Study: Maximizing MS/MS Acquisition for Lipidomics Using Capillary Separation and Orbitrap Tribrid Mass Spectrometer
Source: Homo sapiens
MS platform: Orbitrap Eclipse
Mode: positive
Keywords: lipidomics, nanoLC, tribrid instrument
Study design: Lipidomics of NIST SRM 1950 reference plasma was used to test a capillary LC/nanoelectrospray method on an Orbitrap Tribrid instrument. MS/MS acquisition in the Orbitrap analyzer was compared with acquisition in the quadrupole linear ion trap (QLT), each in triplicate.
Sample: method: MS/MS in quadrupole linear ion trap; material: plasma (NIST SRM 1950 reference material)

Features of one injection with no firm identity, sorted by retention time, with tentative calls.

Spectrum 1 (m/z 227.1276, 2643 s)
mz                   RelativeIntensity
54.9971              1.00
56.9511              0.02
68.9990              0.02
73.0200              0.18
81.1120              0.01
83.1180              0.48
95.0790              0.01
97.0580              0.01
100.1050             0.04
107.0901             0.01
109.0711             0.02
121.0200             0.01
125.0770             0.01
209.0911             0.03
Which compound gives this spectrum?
Ion formula C12H19O4+; adduct and structure open. A better scan would help confirm this. Much of the strong signal is not assigned to this ion.

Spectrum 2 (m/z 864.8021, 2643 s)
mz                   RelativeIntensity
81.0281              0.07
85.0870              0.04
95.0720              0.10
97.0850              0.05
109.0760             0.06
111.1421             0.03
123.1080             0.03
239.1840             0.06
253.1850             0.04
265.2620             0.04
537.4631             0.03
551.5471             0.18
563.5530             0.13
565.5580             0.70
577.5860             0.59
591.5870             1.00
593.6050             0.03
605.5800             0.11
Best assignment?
Ion formula probably C54H106NO6+. A better scan would help confirm this.

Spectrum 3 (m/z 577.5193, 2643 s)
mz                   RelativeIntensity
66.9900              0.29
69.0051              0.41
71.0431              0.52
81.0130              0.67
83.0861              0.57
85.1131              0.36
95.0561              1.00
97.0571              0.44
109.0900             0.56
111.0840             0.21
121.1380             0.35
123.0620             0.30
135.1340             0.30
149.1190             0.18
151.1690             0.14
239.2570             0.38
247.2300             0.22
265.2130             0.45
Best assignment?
Ion formula probably C37H69O4+.

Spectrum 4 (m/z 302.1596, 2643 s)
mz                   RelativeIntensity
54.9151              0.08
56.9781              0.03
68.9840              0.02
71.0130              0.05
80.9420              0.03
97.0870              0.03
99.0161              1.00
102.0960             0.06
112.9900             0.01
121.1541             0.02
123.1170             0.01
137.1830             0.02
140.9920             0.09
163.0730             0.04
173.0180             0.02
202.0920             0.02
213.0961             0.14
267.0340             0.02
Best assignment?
Ion formula C14H24NO6+; adduct and structure open. A better scan would help confirm this. Much of the strong signal is not assigned to this ion.

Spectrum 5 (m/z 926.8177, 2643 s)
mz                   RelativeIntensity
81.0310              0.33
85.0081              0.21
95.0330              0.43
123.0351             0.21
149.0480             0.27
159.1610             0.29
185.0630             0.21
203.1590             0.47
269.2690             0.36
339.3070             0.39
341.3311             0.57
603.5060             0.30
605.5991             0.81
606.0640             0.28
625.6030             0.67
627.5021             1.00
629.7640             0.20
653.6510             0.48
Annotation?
Ion formula probably C59H108NO6+.

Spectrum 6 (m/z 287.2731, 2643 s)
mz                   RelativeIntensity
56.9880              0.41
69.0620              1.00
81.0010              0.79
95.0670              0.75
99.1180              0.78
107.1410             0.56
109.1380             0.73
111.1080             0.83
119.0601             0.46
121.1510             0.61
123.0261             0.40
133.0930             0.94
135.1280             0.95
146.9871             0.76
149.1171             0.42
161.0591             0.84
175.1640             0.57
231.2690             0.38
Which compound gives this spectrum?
No confident match or formula.

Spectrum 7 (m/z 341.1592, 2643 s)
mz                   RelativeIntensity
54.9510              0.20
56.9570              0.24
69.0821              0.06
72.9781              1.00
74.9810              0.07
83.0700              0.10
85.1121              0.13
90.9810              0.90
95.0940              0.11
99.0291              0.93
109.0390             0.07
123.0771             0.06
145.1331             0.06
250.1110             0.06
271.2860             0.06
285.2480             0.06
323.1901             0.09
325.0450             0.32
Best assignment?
No confident match or formula.

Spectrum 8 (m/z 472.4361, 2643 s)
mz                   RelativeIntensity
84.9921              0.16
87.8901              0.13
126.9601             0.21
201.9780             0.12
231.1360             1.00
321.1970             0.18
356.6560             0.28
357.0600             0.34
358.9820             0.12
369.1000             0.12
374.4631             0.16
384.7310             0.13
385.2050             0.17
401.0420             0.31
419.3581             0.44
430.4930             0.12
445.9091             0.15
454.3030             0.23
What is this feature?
Ion formula probably C28H58NO4+. A better scan would help confirm this.

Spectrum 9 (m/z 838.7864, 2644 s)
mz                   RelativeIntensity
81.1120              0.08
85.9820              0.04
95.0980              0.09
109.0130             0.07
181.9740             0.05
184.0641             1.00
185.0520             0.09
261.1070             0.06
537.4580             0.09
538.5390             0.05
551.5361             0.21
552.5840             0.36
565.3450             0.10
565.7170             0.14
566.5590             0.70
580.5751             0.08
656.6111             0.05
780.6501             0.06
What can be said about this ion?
Ion formula probably C52H104NO6+.

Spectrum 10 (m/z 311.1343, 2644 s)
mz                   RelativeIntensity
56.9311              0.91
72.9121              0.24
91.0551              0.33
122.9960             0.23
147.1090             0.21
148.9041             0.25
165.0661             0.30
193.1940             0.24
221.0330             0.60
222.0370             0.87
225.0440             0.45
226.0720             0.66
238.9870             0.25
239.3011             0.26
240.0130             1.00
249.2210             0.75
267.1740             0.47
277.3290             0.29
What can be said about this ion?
Reads as siloxane background ion. A better scan would help confirm this. Estimated probability 0.93.

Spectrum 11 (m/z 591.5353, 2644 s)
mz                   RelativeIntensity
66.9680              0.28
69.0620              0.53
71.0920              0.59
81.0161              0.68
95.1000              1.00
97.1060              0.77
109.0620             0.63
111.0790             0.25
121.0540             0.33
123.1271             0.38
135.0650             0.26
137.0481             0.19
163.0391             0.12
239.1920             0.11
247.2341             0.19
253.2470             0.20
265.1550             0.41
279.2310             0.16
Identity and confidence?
Ion formula probably C38H71O4+.

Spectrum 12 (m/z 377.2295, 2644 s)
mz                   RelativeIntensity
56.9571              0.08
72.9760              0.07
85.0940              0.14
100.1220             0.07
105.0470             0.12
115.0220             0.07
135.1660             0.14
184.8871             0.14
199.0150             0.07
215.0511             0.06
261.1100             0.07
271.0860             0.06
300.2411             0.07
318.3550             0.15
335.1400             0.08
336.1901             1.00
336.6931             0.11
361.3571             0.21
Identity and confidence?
Ion formula probably C20H34NaO5+. Estimated probability 0.66.

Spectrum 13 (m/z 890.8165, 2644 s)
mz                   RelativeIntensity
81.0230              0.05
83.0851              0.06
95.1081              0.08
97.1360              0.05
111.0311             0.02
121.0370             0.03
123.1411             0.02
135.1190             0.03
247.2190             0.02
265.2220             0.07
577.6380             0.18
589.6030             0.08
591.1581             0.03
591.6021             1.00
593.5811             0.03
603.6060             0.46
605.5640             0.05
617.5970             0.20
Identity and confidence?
Ion formula probably C56H108NO6+.

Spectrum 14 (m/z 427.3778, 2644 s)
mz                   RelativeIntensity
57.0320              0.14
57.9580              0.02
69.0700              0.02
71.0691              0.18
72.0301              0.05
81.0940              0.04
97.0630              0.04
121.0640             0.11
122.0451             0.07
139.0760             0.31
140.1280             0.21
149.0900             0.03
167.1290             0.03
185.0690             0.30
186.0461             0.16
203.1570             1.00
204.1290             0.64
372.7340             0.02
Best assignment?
Ion formula C26H51O4+; adduct and structure open. A better scan would help confirm this. Much of the strong signal is not assigned to this ion.

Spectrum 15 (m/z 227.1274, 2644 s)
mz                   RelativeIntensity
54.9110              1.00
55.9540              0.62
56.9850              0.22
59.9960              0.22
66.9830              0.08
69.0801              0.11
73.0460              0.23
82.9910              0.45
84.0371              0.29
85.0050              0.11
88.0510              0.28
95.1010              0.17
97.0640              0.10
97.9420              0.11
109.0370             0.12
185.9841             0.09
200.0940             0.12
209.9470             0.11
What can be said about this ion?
Ion formula probably C12H19O4+. A better scan would help confirm this. Much of the strong signal is not assigned to this ion.

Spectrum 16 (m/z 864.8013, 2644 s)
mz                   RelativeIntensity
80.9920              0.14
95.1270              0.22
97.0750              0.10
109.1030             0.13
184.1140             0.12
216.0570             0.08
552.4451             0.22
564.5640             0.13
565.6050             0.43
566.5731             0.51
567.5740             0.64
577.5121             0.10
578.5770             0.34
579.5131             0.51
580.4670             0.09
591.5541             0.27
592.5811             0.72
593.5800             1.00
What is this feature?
Ion formula probably C54H106NO6+.

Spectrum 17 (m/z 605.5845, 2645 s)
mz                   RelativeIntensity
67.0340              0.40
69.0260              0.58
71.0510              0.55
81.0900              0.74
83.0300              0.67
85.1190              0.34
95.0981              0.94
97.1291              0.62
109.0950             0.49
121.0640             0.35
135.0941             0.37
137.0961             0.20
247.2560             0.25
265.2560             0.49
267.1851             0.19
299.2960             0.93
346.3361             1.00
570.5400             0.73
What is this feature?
Unknown.

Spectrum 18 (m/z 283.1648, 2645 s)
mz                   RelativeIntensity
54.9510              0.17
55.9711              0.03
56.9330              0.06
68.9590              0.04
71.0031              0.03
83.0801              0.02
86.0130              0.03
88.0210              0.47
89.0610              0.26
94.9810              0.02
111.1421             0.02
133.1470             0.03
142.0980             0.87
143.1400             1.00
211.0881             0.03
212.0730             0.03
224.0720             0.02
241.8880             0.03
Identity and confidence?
Ion formula probably C14H23N2O4+. A better scan would help confirm this. Much of the strong signal is not assigned to this ion.

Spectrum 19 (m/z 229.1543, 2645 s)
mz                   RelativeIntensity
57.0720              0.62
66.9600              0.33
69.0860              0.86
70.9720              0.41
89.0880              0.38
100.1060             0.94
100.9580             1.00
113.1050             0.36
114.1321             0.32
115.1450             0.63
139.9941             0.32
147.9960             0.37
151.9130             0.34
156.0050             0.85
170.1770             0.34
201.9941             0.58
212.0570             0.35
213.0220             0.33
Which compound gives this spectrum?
Ion formula probably C11H21N2O3+. A better scan would help confirm this. Much of the strong signal is not assigned to this ion.

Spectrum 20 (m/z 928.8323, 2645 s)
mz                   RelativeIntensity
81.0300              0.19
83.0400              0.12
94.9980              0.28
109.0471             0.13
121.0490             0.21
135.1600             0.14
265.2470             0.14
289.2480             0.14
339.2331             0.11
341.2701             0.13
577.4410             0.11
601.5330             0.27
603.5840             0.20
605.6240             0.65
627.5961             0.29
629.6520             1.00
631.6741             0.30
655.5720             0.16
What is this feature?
Ion formula C59H110NO6+; adduct and structure open.

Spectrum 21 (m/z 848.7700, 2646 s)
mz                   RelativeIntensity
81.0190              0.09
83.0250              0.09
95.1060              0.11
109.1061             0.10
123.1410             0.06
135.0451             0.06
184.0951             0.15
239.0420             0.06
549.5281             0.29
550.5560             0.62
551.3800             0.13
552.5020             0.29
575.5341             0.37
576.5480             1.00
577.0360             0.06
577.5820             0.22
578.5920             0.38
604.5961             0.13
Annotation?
Ion formula probably C53H102NO6+.

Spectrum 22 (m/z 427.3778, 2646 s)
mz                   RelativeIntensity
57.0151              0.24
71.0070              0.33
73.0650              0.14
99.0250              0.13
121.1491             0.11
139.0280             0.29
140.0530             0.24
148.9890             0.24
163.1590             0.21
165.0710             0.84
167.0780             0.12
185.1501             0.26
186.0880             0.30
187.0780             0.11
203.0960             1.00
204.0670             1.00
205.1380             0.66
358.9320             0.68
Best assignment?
Ion formula C26H51O4+; adduct and structure open. A better scan would help confirm this. Much of the strong signal is not assigned to this ion.

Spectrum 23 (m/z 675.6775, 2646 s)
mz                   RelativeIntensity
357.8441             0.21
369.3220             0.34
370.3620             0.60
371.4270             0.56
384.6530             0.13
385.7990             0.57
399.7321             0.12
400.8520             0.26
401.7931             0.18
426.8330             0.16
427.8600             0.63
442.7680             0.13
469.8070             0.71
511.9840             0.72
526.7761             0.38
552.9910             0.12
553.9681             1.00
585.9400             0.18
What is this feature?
Unknown.

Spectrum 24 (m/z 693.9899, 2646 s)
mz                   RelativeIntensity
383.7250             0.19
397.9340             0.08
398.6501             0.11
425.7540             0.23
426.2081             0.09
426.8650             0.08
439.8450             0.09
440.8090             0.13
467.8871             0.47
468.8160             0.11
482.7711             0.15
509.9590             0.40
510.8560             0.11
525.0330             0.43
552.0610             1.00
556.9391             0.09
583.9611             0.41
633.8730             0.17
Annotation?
Reads as inorganic or metal-containing ion. Estimated probability 0.65.

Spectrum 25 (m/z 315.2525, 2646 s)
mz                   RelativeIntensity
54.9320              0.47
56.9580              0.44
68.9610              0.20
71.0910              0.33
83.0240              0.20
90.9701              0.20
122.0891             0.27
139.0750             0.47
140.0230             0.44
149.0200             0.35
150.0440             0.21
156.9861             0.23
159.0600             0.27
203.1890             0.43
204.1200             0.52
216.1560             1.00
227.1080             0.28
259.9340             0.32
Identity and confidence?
Ion formula probably C18H35O4+. A better scan would help confirm this. Much of the strong signal is not assigned to this ion.
